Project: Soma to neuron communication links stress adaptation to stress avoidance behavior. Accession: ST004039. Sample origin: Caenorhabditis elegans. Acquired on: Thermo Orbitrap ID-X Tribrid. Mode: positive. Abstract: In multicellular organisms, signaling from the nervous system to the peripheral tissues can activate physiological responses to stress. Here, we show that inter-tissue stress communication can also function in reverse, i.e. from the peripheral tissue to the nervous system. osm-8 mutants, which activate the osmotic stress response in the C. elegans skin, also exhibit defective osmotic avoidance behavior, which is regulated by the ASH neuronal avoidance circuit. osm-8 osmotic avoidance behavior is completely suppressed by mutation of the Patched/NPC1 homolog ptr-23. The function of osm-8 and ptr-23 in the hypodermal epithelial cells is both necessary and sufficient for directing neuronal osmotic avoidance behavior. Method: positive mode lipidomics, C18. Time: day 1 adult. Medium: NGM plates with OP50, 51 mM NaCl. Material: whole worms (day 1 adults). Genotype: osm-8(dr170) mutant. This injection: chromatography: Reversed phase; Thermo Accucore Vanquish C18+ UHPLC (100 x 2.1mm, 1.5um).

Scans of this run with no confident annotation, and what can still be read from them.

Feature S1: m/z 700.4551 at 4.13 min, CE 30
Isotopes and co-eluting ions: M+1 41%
# minor (0-5%)
86.0961
# moderate (5-30%)
700.4566 [C37H67NO9P+ (precursor)]
# major (30-100%)
184.0733 [C5H15NO4P+]
Interpretation: Probably PS 31:2, C37H68NO10P, as [M+H-H2O]+. This scan alone may not settle the call.

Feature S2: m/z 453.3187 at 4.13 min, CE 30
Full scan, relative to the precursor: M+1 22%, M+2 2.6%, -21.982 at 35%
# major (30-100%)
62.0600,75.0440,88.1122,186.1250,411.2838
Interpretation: Tentative composition C24H46NaO6+. This ion alone may not settle the call. Some main peaks are unassigned, so the spectrum may be mixed.

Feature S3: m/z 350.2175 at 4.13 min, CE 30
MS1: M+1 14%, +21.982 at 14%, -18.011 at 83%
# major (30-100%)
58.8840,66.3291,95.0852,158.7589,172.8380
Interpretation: Tentative composition C16H32NO7+. This ion alone may not settle the call. Some main peaks are unassigned, so the spectrum may be mixed.

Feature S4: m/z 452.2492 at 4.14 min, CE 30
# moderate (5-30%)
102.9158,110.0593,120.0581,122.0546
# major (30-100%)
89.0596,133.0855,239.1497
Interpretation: Low-mass fragments fit 133.0855 C6H13O3+, 89.0596 C4H9O2+. No confident formula. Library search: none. The spectrum may be mixed.

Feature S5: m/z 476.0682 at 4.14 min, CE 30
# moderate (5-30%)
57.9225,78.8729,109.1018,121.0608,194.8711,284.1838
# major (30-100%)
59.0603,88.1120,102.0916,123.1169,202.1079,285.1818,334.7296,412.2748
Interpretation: Low-mass fragments fit 123.1169 C9H15+, 102.0916 C5H12NO+, 88.1120 C5H14N+, 59.0603 C2H7N2+. No confident formula. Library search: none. The spectrum may be mixed.

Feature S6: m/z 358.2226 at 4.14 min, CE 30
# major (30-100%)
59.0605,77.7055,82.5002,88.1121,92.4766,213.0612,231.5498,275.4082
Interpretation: Tentative composition C18H32NO6+. This ion alone may not settle the call. Some main peaks are unassigned, so the spectrum may be mixed. The spectrum may be mixed.

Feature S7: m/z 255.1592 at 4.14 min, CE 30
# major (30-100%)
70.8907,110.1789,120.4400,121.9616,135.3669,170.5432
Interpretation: Tentative composition C14H23O4+. This scan alone may not settle the call. Some main peaks are unassigned, so the spectrum may be mixed. The spectrum may be mixed.

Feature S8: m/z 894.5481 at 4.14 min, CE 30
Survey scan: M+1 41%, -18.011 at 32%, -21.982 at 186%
# minor (0-5%)
203.1529,385.2733
# moderate (5-30%)
711.4816
# major (30-100%)
184.0734 [C5H15NO4P+]
Interpretation: Ion C48H81NO12P+, likely [M+H]+ of C48H80NO12P; structure open.
Structure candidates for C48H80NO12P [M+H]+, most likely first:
CCC=CCC(O)C=CC=CC=CC=CC(O)C(O)CCCC(=O)OC(COC(=O)CCCCCCCCc1oc(CCCCC)c(C)c1C)COP(=O)([O-])OCC[N+](C)(C)C (5%)
CCC=CCC(O)C=CC=CC=CC=CC(O)C(O)CCCC(=O)OC(COC(=O)CCCCCCCCCCc1oc(CCC)c(C)c1C)COP(=O)([O-])OCC[N+](C)(C)C (5%)
not listed (90%)

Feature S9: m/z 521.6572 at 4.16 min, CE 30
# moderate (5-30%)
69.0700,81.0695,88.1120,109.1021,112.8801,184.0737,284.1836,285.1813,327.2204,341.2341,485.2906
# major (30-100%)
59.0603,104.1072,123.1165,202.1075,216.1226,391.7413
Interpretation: Low-mass fragments fit 123.1165 C9H15+, 104.1072 C5H14NO+, 88.1120 C5H14N+, 81.0695 C6H9+, 69.0700 C5H9+, 59.0603 C2H7N2+. No confident formula. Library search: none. The spectrum may be mixed.

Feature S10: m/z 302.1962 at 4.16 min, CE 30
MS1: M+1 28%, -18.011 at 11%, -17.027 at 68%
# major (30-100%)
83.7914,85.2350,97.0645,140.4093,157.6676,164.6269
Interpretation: Tentative composition C15H28NO5+. This scan alone may not settle the call. Some main peaks are unassigned, so the spectrum may be mixed.

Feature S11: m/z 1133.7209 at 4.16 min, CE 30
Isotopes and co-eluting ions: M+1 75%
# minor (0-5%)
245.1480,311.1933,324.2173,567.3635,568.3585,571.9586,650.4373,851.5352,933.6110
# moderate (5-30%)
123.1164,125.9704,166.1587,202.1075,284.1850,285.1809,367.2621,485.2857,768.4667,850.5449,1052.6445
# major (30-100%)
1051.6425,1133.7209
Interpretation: Low-mass fragments fit 166.1587 C11H20N+, 123.1164 C9H15+. No confident formula. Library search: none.

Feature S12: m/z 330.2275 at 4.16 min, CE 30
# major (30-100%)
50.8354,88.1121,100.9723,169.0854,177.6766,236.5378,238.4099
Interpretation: Tentative composition C17H32NO5+. Some main peaks are unassigned, so the spectrum may be mixed. The spectrum may be mixed.

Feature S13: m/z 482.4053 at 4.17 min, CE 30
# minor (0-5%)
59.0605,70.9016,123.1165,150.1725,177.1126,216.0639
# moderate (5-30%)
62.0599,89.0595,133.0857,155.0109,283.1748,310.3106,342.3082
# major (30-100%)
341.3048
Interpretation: The ion is C25H56NO7+. This scan alone may not settle the call. Some main peaks are unassigned, so the spectrum may be mixed. The spectrum may be mixed.

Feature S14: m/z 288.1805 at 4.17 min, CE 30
# moderate (5-30%)
70.6244,88.0756 [C4H10NO+],96.7895,139.4221,167.4663,227.2013
# major (30-100%)
106.0861 [C4H12NO2+]
Interpretation: Tentative composition C14H26NO5+. This scan alone may not settle the call. The spectrum may be mixed.

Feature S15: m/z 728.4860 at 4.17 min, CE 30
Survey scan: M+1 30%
# minor (0-5%)
184.0522
# moderate (5-30%)
728.4907 [C39H71NO9P+ (precursor)]
# major (30-100%)
184.0732 [C5H15NO4P+]
Interpretation: Probably PS O-33:4, C39H70NO9P, as [M+H]+.

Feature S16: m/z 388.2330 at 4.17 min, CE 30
# moderate (5-30%)
83.9799,123.1159 [C9H15+],169.0850 [C9H13O3+],297.3608,303.7504
# major (30-100%)
88.1114 [C5H14N+],132.1018 [C6H14NO2+],283.2631
Interpretation: Tentative composition C19H34NO7+. This ion alone may not settle the call. The spectrum may be mixed.

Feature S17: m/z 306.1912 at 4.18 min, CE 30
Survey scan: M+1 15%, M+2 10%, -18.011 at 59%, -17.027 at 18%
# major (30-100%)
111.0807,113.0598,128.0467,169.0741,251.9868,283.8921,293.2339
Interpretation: Tentative composition C14H28NO6+. This scan alone may not settle the call. Some main peaks are unassigned, so the spectrum may be mixed.

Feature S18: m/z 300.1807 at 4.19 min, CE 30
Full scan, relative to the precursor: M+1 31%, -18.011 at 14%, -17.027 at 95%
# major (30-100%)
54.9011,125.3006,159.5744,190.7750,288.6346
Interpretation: Tentative composition C15H26NO5+. This scan alone may not settle the call. Some main peaks are unassigned, so the spectrum may be mixed.

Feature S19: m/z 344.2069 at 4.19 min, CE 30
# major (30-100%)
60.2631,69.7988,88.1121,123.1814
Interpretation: Tentative composition C17H30NO6+. This ion alone may not settle the call. Some main peaks are unassigned, so the spectrum may be mixed. The spectrum may be mixed.

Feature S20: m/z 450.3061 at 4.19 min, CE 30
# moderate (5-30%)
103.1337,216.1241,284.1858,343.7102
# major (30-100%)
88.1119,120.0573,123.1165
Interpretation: Low-mass fragments fit 123.1165 C9H15+, 88.1119 C5H14N+. No confident formula. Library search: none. The spectrum may be mixed.

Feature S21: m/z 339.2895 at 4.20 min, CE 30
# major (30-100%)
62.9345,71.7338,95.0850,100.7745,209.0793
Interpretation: Tentative composition C21H39O3+. This scan alone may not settle the call. Some main peaks are unassigned, so the spectrum may be mixed. The spectrum may be mixed.

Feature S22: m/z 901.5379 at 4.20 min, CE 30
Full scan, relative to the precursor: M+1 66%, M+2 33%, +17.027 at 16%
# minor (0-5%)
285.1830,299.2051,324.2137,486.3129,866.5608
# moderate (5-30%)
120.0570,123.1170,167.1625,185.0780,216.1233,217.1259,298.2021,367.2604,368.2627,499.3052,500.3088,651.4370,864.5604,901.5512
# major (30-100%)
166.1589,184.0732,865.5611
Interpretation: Precursor loses HCl to 865.5611. Low-mass fragments fit 166.1589 C11H20N+, 123.1170 C9H15+. No confident formula. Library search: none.
